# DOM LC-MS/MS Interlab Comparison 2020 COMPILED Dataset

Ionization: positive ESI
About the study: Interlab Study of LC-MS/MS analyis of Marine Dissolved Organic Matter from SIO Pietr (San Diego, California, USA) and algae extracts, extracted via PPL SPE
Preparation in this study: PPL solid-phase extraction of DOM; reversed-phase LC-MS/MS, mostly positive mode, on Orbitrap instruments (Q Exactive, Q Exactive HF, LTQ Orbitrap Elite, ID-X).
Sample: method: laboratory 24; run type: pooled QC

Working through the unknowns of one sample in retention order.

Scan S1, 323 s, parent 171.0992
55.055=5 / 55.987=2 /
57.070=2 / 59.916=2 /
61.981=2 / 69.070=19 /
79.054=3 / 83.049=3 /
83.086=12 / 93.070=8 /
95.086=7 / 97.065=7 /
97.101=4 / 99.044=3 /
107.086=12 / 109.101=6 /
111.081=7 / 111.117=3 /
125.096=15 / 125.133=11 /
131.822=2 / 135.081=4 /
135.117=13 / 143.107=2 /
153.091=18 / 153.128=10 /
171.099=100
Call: Fragments with one fitting formula: 99.044 C5H7O2+, 97.065 C6H9O+, 57.070 C4H9+. Formula: undetermined. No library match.

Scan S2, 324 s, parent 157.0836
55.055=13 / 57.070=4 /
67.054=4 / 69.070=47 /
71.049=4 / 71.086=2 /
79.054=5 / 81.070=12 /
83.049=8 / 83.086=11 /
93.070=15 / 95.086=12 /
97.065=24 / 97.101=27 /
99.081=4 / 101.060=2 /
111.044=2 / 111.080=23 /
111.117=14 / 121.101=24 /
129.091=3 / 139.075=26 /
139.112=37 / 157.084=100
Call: C6H14NaO3+; most likely C6H14O3 as [M+Na]+. No structure assigned.

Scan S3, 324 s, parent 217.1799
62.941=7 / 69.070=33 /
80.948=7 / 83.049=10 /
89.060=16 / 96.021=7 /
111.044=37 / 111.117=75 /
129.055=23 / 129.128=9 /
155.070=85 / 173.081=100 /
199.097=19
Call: C12H25O3+; most likely C12H24O3 as [M+H]+. No structure assigned.

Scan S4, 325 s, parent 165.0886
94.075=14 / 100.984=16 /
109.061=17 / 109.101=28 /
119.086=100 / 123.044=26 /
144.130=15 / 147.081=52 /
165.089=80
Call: Fragments with one fitting formula: 109.101 C8H13+. Formula: undetermined. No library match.

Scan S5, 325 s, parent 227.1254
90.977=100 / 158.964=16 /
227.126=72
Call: Tentative composition C10H20NaO4+. A better scan would help confirm this. Some main peaks are unassigned, so the spectrum may be mixed.

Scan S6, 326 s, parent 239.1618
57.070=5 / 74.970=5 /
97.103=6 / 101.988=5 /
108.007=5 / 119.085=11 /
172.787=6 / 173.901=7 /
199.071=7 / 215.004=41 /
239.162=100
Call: Tentative composition C12H24NaO3+. This ion alone may not settle the call.

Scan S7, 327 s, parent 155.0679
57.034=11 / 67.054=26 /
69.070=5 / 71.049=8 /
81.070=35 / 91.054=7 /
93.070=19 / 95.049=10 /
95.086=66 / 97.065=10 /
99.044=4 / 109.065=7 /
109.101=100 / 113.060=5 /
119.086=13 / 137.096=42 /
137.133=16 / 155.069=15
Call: Tentative composition C6H12NaO3+. Some main peaks are unassigned, so the spectrum may be mixed.

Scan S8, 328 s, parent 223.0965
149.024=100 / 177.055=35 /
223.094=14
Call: Tentatively Diethyl phthalate, CCOC(=O)c1ccccc1C(=O)OCC (C12H14O4, [M+H]+). Estimated probability 0.65.
Chance of each structure for C12H14O4 [M+H]+: Diethyl phthalate, CCOC(=O)c1ccccc1C(=O)OCC: 65% | none of these: 35%
Annotated peaks: 149.024 = C8H5O3+ (C4H10O lost) | 177.055 = C10H9O3+ (C2H6O lost) | 223.094 = C12H15O4+ precursor

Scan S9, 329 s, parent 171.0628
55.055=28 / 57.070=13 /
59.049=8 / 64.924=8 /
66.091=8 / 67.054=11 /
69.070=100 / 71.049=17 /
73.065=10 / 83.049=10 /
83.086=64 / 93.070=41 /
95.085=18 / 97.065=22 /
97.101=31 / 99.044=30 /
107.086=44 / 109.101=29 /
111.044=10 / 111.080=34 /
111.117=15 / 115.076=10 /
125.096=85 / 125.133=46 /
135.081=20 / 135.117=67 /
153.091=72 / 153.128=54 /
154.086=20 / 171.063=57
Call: C6H12NaO4+; most likely C6H12O4 as [M+Na]+. No structure assigned.

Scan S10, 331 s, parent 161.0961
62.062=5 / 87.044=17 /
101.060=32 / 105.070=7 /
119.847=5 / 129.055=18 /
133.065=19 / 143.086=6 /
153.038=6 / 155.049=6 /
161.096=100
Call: Tentative composition C11H13O+. This ion alone may not settle the call.

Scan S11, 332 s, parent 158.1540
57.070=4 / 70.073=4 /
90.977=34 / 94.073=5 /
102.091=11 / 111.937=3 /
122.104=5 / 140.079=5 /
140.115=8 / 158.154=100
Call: Tentative composition C9H20NO+. A better scan would help confirm this.

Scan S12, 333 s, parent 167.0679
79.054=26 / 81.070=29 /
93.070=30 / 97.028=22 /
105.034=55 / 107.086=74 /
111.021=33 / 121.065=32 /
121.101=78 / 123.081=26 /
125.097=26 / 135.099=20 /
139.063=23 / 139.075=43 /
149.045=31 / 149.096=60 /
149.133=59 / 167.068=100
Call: Tentative composition C7H12NaO3+. This ion alone may not settle the call.

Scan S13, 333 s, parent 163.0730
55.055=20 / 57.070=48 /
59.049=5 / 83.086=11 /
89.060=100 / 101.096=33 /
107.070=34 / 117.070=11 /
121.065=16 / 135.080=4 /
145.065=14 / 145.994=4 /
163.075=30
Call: C10H11O2+; most likely C10H10O2 as [M+H]+. No structure assigned.

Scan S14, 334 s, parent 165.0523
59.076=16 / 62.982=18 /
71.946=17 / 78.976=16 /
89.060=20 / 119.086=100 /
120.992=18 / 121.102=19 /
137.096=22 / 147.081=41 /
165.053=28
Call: Tentative composition C7H10NaO3+. This ion alone may not settle the call.

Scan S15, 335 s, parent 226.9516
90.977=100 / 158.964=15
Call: Likely inorganic or metal-containing ion. Estimated probability 0.65.

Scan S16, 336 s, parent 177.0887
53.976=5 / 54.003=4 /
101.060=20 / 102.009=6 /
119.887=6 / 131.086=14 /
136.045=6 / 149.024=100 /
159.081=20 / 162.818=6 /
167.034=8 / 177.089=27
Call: The ion is C9H14NaO2+. This ion alone may not settle the call.
